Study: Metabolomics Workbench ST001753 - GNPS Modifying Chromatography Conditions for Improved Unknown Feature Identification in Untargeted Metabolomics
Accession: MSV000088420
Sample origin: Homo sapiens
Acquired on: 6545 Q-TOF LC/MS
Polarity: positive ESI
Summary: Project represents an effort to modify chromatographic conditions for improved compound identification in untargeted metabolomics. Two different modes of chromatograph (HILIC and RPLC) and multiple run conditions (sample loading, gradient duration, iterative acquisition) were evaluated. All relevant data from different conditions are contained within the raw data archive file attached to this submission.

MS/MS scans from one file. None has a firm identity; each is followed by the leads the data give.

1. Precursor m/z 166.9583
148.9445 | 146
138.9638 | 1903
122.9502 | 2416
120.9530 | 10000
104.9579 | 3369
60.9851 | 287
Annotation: Likely inorganic or metal-containing ion.

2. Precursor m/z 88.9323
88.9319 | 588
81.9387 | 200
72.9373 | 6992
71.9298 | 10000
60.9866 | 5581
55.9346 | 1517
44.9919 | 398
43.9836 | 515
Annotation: Likely inorganic or metal-containing ion.

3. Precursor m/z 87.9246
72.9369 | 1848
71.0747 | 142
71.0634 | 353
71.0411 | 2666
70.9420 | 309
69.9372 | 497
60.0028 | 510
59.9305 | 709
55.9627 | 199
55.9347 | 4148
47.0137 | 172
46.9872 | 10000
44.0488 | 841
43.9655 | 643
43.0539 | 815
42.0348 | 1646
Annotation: Likely inorganic or metal-containing ion.

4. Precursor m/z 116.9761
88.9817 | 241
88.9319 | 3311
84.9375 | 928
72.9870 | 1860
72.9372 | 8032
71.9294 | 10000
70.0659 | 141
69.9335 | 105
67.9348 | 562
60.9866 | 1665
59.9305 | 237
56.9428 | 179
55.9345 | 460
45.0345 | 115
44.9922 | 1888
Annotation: Likely inorganic or metal-containing ion.

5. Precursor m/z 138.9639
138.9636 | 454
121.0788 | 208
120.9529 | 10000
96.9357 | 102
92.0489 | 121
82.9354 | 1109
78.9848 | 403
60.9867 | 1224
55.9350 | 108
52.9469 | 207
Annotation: Likely inorganic or metal-containing ion.

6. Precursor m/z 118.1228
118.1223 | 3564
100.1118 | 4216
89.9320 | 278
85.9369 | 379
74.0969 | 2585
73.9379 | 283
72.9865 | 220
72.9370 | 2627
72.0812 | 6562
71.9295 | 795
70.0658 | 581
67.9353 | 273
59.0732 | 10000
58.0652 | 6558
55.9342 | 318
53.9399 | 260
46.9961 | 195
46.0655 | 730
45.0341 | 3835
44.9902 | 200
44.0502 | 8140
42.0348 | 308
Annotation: [M+H]+ of C6H15NO, probably N,N-Diethylethanolamine, CCN(CC)CCO. Class: Organonitrogen compounds.
Annotated peaks: 118.1223 C6H16NO+ (precursor); 100.1118 C6H14N+ (loss of H2O); 74.0969 C4H12N+ (loss of C2H4O); 72.0812 C4H10N+ (loss of C2H6O); 70.0658 C4H8N+ (loss of C2H8O); 58.0652 C3H8N+ (loss of C3H8O); 46.0655 C2H8N+ (loss of C4H8O); 45.0341 C2H5O+ (loss of C4H11N); 44.0502 C2H6N+ (loss of C4H10O)
Candidates for C6H15NO [M+H]+, with the chance of each: N,N-Diethylethanolamine, CCN(CC)CCO: 0.79; none of these: 0.21

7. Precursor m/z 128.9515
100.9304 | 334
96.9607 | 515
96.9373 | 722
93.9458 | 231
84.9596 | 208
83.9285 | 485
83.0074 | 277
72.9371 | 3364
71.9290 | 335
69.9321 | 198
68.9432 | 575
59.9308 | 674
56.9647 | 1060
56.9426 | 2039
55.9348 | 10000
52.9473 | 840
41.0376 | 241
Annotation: Likely inorganic or metal-containing ion.

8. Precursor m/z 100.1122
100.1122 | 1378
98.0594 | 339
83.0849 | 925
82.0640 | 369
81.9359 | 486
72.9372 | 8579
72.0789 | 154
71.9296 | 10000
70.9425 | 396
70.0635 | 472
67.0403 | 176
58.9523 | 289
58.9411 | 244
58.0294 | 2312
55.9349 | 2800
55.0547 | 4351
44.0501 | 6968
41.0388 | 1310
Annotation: C6H14N+; most likely C6H13N as [M+H]+. No structure assigned. Much of the strong signal is not assigned to this ion.

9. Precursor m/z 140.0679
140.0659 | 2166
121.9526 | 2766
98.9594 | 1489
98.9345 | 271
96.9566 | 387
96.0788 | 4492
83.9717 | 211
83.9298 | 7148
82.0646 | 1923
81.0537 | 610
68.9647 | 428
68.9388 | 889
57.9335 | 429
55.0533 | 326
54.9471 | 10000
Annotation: Mass differences fit CO2 to 96.0788.

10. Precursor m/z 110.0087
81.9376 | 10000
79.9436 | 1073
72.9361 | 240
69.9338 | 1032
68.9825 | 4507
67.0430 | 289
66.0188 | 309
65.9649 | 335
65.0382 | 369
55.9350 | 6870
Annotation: Likely inorganic or metal-containing ion.

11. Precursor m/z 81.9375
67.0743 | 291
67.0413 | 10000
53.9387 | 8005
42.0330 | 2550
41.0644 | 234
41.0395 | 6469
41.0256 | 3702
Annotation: Not annotated.

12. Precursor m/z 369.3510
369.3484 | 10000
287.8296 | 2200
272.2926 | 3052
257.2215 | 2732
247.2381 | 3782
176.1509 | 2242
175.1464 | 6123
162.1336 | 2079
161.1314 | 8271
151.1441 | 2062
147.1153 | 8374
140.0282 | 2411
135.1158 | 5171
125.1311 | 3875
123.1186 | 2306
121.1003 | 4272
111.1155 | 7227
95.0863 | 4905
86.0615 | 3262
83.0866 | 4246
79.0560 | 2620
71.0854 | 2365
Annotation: Small ions: 161.1314 C12H17+, 135.1158 C10H15+, 121.1003 C9H13+, 111.1155 C8H15+, 95.0863 C7H11+, 71.0854 C5H11+.

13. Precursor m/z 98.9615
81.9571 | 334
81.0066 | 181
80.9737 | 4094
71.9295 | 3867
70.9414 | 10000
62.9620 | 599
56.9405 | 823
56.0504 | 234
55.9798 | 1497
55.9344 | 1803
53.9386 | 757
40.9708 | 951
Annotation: Likely inorganic or metal-containing ion.

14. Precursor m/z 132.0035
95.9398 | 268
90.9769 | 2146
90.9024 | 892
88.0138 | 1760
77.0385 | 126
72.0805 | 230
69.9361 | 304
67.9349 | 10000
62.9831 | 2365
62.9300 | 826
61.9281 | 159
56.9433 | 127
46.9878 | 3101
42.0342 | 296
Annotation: Likely inorganic or metal-containing ion.

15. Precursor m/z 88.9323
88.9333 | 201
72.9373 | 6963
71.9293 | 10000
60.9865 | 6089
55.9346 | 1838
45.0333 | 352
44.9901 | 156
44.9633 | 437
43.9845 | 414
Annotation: Likely inorganic or metal-containing ion.

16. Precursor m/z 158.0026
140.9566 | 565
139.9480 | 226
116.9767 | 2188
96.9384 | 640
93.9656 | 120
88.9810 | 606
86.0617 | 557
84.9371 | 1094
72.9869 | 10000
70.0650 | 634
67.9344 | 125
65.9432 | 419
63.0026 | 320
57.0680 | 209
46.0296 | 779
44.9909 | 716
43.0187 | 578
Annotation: Likely inorganic or metal-containing ion.

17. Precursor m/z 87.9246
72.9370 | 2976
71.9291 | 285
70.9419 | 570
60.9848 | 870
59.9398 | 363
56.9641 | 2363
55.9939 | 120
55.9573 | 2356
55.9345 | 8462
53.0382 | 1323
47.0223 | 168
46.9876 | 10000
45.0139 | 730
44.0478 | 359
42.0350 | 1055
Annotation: Likely inorganic or metal-containing ion.

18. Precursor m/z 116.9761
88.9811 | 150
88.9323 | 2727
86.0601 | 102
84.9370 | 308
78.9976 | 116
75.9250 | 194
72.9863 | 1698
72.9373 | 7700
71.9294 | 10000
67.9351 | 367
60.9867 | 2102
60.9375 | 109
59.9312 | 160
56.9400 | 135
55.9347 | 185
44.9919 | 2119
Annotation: Likely inorganic or metal-containing ion.

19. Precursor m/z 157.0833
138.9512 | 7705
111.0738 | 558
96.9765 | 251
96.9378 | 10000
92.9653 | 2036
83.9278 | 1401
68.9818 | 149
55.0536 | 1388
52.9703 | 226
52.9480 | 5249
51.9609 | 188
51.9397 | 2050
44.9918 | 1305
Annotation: Likely inorganic or metal-containing ion.

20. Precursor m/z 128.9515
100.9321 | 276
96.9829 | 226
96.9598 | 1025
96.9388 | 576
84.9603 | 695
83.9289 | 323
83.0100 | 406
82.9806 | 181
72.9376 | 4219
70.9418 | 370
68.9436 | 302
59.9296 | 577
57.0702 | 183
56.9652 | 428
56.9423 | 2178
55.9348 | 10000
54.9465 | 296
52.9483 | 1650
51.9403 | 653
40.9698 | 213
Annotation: Likely inorganic or metal-containing ion.

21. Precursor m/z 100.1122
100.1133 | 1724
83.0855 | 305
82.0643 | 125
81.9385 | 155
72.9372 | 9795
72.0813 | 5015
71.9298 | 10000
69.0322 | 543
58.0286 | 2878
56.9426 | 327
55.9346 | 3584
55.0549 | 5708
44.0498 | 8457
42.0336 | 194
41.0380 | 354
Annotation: C6H14N+; most likely C6H13N as [M+H]+. No structure assigned. Much of the strong signal is not assigned to this ion.

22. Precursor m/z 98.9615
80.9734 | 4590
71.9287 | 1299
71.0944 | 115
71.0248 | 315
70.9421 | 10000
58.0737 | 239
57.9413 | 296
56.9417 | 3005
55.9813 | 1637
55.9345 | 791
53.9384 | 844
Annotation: Likely inorganic or metal-containing ion.
